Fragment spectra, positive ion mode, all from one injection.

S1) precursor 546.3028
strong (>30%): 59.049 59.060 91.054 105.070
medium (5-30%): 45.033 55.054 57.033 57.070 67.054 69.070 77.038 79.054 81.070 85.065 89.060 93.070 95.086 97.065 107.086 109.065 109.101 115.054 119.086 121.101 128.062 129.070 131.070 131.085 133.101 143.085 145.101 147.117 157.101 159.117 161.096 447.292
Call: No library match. No formula scored well. Fragments with one fitting formula: 159.117 C12H15+, 157.101 C12H13+, 147.117 C11H15+, 145.101 C11H13+, 143.085 C11H11+, 131.070 C6H11O3+, 129.070 C10H9+, 121.101 C9H13+, 119.086 C9H11+, 115.054 C9H7+, 109.101 C8H13+, 109.065 C7H9O+, 107.086 C8H11+, 105.070 C8H9+, 97.065 C6H9O+, 95.086 C7H11+, 93.070 C7H9+, 91.054 C7H7+, 89.060 C4H9O2+, 85.065 C5H9O+, 81.070 C6H9+, 79.054 C6H7+, 77.038 C6H5+, 69.070 C5H9+, 67.054 C5H7+, 59.060 C2H7N2+, 59.049 C3H7O+, 57.070 C4H9+, 57.033 C3H5O+, 55.054 C4H7+, 45.033 C2H5O+. Possible markers: 91.054 (benzyl or tropylium), 89.060 (polyethylene glycol unit). Eluted at 11.9 min.

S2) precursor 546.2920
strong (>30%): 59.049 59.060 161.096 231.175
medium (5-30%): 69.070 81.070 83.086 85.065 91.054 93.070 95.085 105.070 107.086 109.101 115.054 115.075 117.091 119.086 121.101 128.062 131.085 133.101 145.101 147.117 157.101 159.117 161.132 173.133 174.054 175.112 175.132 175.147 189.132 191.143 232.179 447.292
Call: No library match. Candidate ion formulas, none certain: C27H40N5O7+ (score 0.12, explains 94%). Fragments with one fitting formula: 173.133 C13H17+, 159.117 C12H15+, 157.101 C12H13+, 147.117 C11H15+, 145.101 C11H13+, 121.101 C9H13+, 119.086 C9H11+, 117.091 C6H13O2+, 115.075 C6H11O2+, 115.054 C9H7+, 109.101 C8H13+, 107.086 C8H11+, 105.070 C8H9+, 95.085 C7H11+, 93.070 C7H9+, 91.054 C7H7+, 85.065 C5H9O+, 83.086 C6H11+, 81.070 C6H9+, 69.070 C5H9+, 59.060 C2H7N2+, 59.049 C3H7O+. Eluted at 11.9 min.

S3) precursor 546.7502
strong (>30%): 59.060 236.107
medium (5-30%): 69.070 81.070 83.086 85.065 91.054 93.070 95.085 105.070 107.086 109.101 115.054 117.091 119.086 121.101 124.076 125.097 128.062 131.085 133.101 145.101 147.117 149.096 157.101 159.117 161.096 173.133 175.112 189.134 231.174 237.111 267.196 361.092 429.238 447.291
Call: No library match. No formula scored well. Fragments with one fitting formula: 173.133 C13H17+, 159.117 C12H15+, 157.101 C12H13+, 149.096 C10H13O+, 147.117 C11H15+, 145.101 C11H13+, 125.097 C8H13O+, 124.076 C7H10NO+, 121.101 C9H13+, 119.086 C9H11+, 117.091 C6H13O2+, 115.054 C9H7+, 109.101 C8H13+, 107.086 C8H11+, 105.070 C8H9+, 95.085 C7H11+, 93.070 C7H9+, 91.054 C7H7+, 85.065 C5H9O+, 83.086 C6H11+, 81.070 C6H9+, 69.070 C5H9+, 59.060 C2H7N2+. Eluted at 12.0 min.

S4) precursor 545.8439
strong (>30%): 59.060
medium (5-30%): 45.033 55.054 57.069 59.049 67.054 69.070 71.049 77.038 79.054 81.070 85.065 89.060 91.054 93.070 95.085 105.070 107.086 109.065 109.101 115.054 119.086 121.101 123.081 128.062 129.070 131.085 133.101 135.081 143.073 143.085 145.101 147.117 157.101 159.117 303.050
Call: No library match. No formula scored well. Fragments with one fitting formula: 159.117 C12H15+, 157.101 C12H13+, 147.117 C11H15+, 145.101 C11H13+, 135.081 C9H11O+, 131.085 C10H11+, 129.070 C10H9+, 123.081 C8H11O+, 121.101 C9H13+, 119.086 C9H11+, 115.054 C9H7+, 109.101 C8H13+, 109.065 C7H9O+, 107.086 C8H11+, 105.070 C8H9+, 95.085 C7H11+, 93.070 C7H9+, 91.054 C7H7+, 89.060 C4H9O2+, 85.065 C5H9O+, 81.070 C6H9+, 79.054 C6H7+, 77.038 C6H5+, 71.049 C4H7O+, 69.070 C5H9+, 67.054 C5H7+, 59.060 C2H7N2+, 59.049 C3H7O+, 57.069 C4H9+, 55.054 C4H7+, 45.033 C2H5O+. Possible markers: 91.054 (benzyl or tropylium), 89.060 (polyethylene glycol unit). Eluted at 12.0 min.

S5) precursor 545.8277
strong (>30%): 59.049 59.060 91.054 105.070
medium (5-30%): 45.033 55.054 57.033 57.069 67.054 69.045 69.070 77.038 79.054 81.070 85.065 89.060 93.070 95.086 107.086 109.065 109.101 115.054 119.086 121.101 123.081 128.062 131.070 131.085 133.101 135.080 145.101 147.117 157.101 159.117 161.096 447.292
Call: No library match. No formula scored well. Fragments with one fitting formula: 159.117 C12H15+, 157.101 C12H13+, 147.117 C11H15+, 145.101 C11H13+, 135.080 C9H11O+, 131.070 C6H11O3+, 123.081 C8H11O+, 121.101 C9H13+, 119.086 C9H11+, 115.054 C9H7+, 109.101 C8H13+, 109.065 C7H9O+, 107.086 C8H11+, 105.070 C8H9+, 95.086 C7H11+, 93.070 C7H9+, 91.054 C7H7+, 89.060 C4H9O2+, 85.065 C5H9O+, 81.070 C6H9+, 79.054 C6H7+, 77.038 C6H5+, 69.070 C5H9+, 69.045 C3H5N2+, 67.054 C5H7+, 59.060 C2H7N2+, 59.049 C3H7O+, 57.069 C4H9+, 55.054 C4H7+. Possible markers: 91.054 (benzyl or tropylium). Eluted at 11.9 min.

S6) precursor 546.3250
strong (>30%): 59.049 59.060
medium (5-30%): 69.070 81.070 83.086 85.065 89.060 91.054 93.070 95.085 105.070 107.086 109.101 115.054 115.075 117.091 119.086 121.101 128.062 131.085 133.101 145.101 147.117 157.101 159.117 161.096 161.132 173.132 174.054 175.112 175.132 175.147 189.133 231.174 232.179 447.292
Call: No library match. No formula scored well. Fragments with one fitting formula: 173.132 C13H17+, 161.132 C12H17+, 159.117 C12H15+, 157.101 C12H13+, 147.117 C11H15+, 145.101 C11H13+, 131.085 C10H11+, 121.101 C9H13+, 119.086 C9H11+, 117.091 C6H13O2+, 115.075 C6H11O2+, 115.054 C9H7+, 109.101 C8H13+, 107.086 C8H11+, 105.070 C8H9+, 95.085 C7H11+, 93.070 C7H9+, 91.054 C7H7+, 89.060 C4H9O2+, 85.065 C5H9O+, 83.086 C6H11+, 81.070 C6H9+, 69.070 C5H9+, 59.060 C2H7N2+, 59.049 C3H7O+. Eluted at 11.9 min.

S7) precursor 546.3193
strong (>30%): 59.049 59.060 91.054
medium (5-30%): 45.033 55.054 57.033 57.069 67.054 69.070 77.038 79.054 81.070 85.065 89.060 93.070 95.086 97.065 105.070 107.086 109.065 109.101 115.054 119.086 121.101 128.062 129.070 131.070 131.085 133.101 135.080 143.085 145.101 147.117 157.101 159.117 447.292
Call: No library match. No formula scored well. Fragments with one fitting formula: 159.117 C12H15+, 147.117 C11H15+, 145.101 C11H13+, 143.085 C11H11+, 135.080 C9H11O+, 131.070 C6H11O3+, 129.070 C10H9+, 121.101 C9H13+, 119.086 C9H11+, 115.054 C9H7+, 109.101 C8H13+, 109.065 C7H9O+, 107.086 C8H11+, 105.070 C8H9+, 97.065 C6H9O+, 95.086 C7H11+, 93.070 C7H9+, 91.054 C7H7+, 89.060 C4H9O2+, 85.065 C5H9O+, 81.070 C6H9+, 79.054 C6H7+, 77.038 C6H5+, 69.070 C5H9+, 67.054 C5H7+, 59.060 C2H7N2+, 59.049 C3H7O+, 57.069 C4H9+, 57.033 C3H5O+, 55.054 C4H7+, 45.033 C2H5O+. Possible markers: 91.054 (benzyl or tropylium), 89.060 (polyethylene glycol unit). Eluted at 11.9 min.

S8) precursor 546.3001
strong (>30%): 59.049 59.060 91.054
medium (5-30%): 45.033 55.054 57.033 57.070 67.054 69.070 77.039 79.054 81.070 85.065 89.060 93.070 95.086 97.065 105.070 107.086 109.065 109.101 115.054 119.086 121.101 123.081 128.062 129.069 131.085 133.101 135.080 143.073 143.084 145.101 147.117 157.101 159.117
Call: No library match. No formula scored well. Fragments with one fitting formula: 159.117 C12H15+, 157.101 C12H13+, 147.117 C11H15+, 145.101 C11H13+, 135.080 C9H11O+, 131.085 C10H11+, 123.081 C8H11O+, 121.101 C9H13+, 119.086 C9H11+, 115.054 C9H7+, 109.101 C8H13+, 109.065 C7H9O+, 107.086 C8H11+, 105.070 C8H9+, 97.065 C6H9O+, 95.086 C7H11+, 93.070 C7H9+, 91.054 C7H7+, 89.060 C4H9O2+, 85.065 C5H9O+, 81.070 C6H9+, 79.054 C6H7+, 77.039 C6H5+, 69.070 C5H9+, 67.054 C5H7+, 59.060 C2H7N2+, 59.049 C3H7O+, 57.070 C4H9+, 57.033 C3H5O+, 55.054 C4H7+, 45.033 C2H5O+. Possible markers: 91.054 (benzyl or tropylium). Eluted at 12.0 min.

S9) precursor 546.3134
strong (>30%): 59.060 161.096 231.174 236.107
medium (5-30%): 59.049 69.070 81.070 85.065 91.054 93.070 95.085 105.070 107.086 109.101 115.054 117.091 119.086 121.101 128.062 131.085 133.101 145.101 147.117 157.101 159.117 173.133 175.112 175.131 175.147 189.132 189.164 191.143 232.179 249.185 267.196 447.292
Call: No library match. Candidate ion formulas, none certain: C24H44N5O9+ (score 0.11, explains 91%). Fragments with one fitting formula: 173.133 C13H17+, 159.117 C12H15+, 157.101 C12H13+, 147.117 C11H15+, 145.101 C11H13+, 131.085 C10H11+, 121.101 C9H13+, 119.086 C9H11+, 117.091 C6H13O2+, 115.054 C9H7+, 109.101 C8H13+, 107.086 C8H11+, 105.070 C8H9+, 95.085 C7H11+, 93.070 C7H9+, 91.054 C7H7+, 85.065 C5H9O+, 81.070 C6H9+, 69.070 C5H9+, 59.060 C2H7N2+, 59.049 C3H7O+. Eluted at 12.0 min.

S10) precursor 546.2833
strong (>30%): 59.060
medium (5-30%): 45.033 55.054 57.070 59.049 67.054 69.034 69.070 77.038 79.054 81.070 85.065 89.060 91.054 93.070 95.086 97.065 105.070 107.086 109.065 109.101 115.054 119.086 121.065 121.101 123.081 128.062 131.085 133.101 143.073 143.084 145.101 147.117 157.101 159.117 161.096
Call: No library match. Candidate ion formulas, none certain: C25H44N3O8S+ (score 0.16, explains 100%). Fragments with one fitting formula: 159.117 C12H15+, 157.101 C12H13+, 147.117 C11H15+, 145.101 C11H13+, 131.085 C10H11+, 123.081 C8H11O+, 121.101 C9H13+, 119.086 C9H11+, 115.054 C9H7+, 109.101 C8H13+, 109.065 C7H9O+, 107.086 C8H11+, 105.070 C8H9+, 97.065 C6H9O+, 95.086 C7H11+, 93.070 C7H9+, 91.054 C7H7+, 89.060 C4H9O2+, 85.065 C5H9O+, 81.070 C6H9+, 79.054 C6H7+, 77.038 C6H5+, 69.070 C5H9+, 69.034 C4H5O+, 67.054 C5H7+, 59.060 C2H7N2+, 59.049 C3H7O+, 57.070 C4H9+, 55.054 C4H7+, 45.033 C2H5O+. Possible markers: 91.054 (benzyl or tropylium), 89.060 (polyethylene glycol unit). Eluted at 12.0 min.

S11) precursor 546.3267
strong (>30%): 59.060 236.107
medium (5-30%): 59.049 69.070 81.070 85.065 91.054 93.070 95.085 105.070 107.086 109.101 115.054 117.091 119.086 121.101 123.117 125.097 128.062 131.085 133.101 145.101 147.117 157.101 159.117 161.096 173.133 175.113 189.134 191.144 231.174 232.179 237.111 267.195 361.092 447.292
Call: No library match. No formula scored well. Fragments with one fitting formula: 173.133 C13H17+, 159.117 C12H15+, 147.117 C11H15+, 145.101 C11H13+, 131.085 C10H11+, 123.117 C9H15+, 121.101 C9H13+, 119.086 C9H11+, 117.091 C6H13O2+, 115.054 C9H7+, 109.101 C8H13+, 107.086 C8H11+, 105.070 C8H9+, 95.085 C7H11+, 93.070 C7H9+, 91.054 C7H7+, 85.065 C5H9O+, 81.070 C6H9+, 69.070 C5H9+, 59.060 C2H7N2+, 59.049 C3H7O+. Eluted at 12.0 min.

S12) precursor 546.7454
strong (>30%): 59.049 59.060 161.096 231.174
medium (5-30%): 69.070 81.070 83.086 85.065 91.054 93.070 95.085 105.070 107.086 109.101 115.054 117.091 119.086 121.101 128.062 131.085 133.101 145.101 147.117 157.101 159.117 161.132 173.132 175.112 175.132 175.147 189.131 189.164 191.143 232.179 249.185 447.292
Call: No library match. No formula scored well. Fragments with one fitting formula: 173.132 C13H17+, 159.117 C12H15+, 147.117 C11H15+, 145.101 C11H13+, 121.101 C9H13+, 119.086 C9H11+, 117.091 C6H13O2+, 115.054 C9H7+, 109.101 C8H13+, 107.086 C8H11+, 105.070 C8H9+, 95.085 C7H11+, 93.070 C7H9+, 91.054 C7H7+, 85.065 C5H9O+, 83.086 C6H11+, 81.070 C6H9+, 69.070 C5H9+, 59.060 C2H7N2+, 59.049 C3H7O+. Eluted at 11.9 min.

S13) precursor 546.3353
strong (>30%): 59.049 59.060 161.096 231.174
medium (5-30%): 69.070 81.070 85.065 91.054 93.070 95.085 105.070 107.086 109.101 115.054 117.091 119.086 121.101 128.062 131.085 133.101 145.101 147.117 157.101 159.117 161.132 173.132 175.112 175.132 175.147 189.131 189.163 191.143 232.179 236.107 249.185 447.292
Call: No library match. Candidate ion formulas, none certain: C30H48N3O4S+ (score 0.46, explains 100%). Fragments with one fitting formula: 173.132 C13H17+, 159.117 C12H15+, 147.117 C11H15+, 145.101 C11H13+, 131.085 C10H11+, 121.101 C9H13+, 119.086 C9H11+, 117.091 C6H13O2+, 115.054 C9H7+, 109.101 C8H13+, 107.086 C8H11+, 105.070 C8H9+, 95.085 C7H11+, 93.070 C7H9+, 91.054 C7H7+, 85.065 C5H9O+, 81.070 C6H9+, 69.070 C5H9+, 59.060 C2H7N2+, 59.049 C3H7O+. Eluted at 12.0 min.

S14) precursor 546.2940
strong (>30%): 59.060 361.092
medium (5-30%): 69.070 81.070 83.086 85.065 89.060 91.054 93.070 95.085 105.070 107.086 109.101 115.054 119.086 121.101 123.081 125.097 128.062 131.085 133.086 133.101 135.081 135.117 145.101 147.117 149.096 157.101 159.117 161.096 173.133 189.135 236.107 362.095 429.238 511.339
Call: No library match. No formula scored well. Fragments with one fitting formula: 173.133 C13H17+, 159.117 C12H15+, 157.101 C12H13+, 149.096 C10H13O+, 147.117 C11H15+, 145.101 C11H13+, 135.117 C10H15+, 135.081 C9H11O+, 131.085 C10H11+, 123.081 C8H11O+, 121.101 C9H13+, 119.086 C9H11+, 115.054 C9H7+, 109.101 C8H13+, 107.086 C8H11+, 105.070 C8H9+, 95.085 C7H11+, 93.070 C7H9+, 91.054 C7H7+, 89.060 C4H9O2+, 85.065 C5H9O+, 83.086 C6H11+, 81.070 C6H9+, 69.070 C5H9+, 59.060 C2H7N2+. Eluted at 12.0 min.

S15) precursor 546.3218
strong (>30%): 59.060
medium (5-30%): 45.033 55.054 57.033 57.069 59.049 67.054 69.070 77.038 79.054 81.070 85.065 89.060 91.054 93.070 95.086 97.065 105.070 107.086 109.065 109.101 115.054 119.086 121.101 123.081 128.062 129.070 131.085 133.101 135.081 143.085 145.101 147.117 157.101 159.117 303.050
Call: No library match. No formula scored well. Fragments with one fitting formula: 159.117 C12H15+, 157.101 C12H13+, 147.117 C11H15+, 145.101 C11H13+, 135.081 C9H11O+, 131.085 C10H11+, 129.070 C10H9+, 123.081 C8H11O+, 121.101 C9H13+, 119.086 C9H11+, 115.054 C9H7+, 109.101 C8H13+, 109.065 C7H9O+, 107.086 C8H11+, 105.070 C8H9+, 97.065 C6H9O+, 95.086 C7H11+, 93.070 C7H9+, 91.054 C7H7+, 89.060 C4H9O2+, 85.065 C5H9O+, 81.070 C6H9+, 79.054 C6H7+, 77.038 C6H5+, 69.070 C5H9+, 67.054 C5H7+, 59.060 C2H7N2+, 59.049 C3H7O+, 57.069 C4H9+, 57.033 C3H5O+, 55.054 C4H7+, 45.033 C2H5O+. Possible markers: 91.054 (benzyl or tropylium), 89.060 (polyethylene glycol unit). Eluted at 12.0 min.

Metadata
Species named by the depositors: Water
Method: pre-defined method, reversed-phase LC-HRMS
Material: river water passive sampler extract
